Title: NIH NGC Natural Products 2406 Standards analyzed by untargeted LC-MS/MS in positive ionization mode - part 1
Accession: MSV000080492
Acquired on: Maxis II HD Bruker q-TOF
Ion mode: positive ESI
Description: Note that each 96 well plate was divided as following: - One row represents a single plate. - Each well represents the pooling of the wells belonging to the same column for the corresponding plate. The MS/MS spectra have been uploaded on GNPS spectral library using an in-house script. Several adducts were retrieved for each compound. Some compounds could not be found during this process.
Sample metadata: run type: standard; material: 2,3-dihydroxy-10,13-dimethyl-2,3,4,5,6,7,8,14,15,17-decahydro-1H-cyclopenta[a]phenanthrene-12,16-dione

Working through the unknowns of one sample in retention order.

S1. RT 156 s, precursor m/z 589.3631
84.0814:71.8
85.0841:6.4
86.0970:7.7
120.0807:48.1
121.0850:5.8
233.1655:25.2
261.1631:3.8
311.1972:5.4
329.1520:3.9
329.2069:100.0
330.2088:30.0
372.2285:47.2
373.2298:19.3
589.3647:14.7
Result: C31H49N4O7+; most likely C31H48N4O7 as [M+H]+. No structure assigned. Class: Carboxylic acids and derivatives.
Fragment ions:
  84.0814: C5H10N+
  86.0970: C5H12N+
  120.0807: C8H10N+
  233.1655: C14H21N2O+
  372.2285: C21H30N3O3+
  589.3647: C31H49N4O7+ precursor
Ranked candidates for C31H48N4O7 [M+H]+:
  6% CCC(C)C1NC(=O)C(Cc2ccccc2)NC(=O)C(CCC(O)CCC(O)C(C)O)NC(=O)C2CCCCN2C1=O (in silico)
  4% CCC(C)C1NC(=O)C(Cc2ccccc2)NC(=O)C(CCCCCC(O)C(O)CO)NC(=O)C2CCCCN2C1=O (in silico)
  90% none of these

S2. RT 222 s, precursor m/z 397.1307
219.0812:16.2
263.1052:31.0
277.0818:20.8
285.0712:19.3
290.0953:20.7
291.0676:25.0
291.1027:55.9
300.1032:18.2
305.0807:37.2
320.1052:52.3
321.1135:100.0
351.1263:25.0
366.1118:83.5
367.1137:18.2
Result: C22H21O7+; most likely C22H20O7 as [M+H]+. No structure assigned. Class: Lignan lactones.
Fragment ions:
  219.0812: C16H11O+
  263.1052: C18H15O2+
  291.0676: C18H11O4+
  291.1027: C19H15O3+
  305.0807: C19H13O4+ loss of C3H8O3
  321.1135: C20H17O4+ loss of C2H4O3
  351.1263: C21H19O5+ loss of CH2O2
Ranked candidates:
  13% COc1cc2c(c(OC)c1OC)-c1cc3c(cc1C=C1COC(=O)C1C2)OCO3 as [M+H]+ (in silico)
  7% COc1cc2c(c(OC)c1OC)-c1cc3c(cc1C(O)C1COC(=O)C1C2)OCO3 as [M+H-H2O]+
  7% COc1cc2c(c(OC)c1OC)-c1cc3c(cc1C1C4COC(=O)C4C21)OCO3 as [M+H]+
  4% COc1cc2c(c(OC)c1OC)-c1cc3c(cc1C=C1C(=O)OCC1C2)OCO3 as [M+H]+ (in silico)
  69% none of these

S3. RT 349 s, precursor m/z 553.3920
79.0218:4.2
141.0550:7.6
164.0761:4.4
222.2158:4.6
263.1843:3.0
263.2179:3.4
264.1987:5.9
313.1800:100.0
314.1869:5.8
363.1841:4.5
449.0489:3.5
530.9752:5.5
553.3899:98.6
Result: Likely CCCCCCCCCCCCOC(=O)CCSCCC(=O)OCCCCCCC(O)CCCCC or a close isomer (C30H58O5S, [M+Na]+). Class: Carboxylic acids and derivatives. This ion alone may not settle the call.
Fragment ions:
  79.0218: C2H7OS+
  141.0550: C7H9O3+
  553.3899: C30H58NaO5S+ precursor

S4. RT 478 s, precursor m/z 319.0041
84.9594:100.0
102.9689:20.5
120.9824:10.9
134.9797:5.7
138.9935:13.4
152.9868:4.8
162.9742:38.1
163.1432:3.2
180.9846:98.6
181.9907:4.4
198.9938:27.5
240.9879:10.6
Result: Reads as inorganic or metal-containing ion.

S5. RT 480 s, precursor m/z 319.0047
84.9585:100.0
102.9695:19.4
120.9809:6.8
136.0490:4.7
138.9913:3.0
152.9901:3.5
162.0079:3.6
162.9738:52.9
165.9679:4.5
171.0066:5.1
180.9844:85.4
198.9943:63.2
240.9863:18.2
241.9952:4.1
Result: Reads as inorganic or metal-containing ion.

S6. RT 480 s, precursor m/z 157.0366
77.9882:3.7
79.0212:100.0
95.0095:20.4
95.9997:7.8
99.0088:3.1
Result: Best ion formula, uncertain: C4H13O2S2+. This scan alone may not settle the call.
Fragment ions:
  79.0212: C2H7OS+ loss of C2H6OS

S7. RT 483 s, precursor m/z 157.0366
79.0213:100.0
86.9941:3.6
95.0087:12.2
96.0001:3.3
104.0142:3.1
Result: Best ion formula, uncertain: C4H13O2S2+. This scan alone may not settle the call.
Fragment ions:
  79.0213: C2H7OS+ loss of C2H6OS
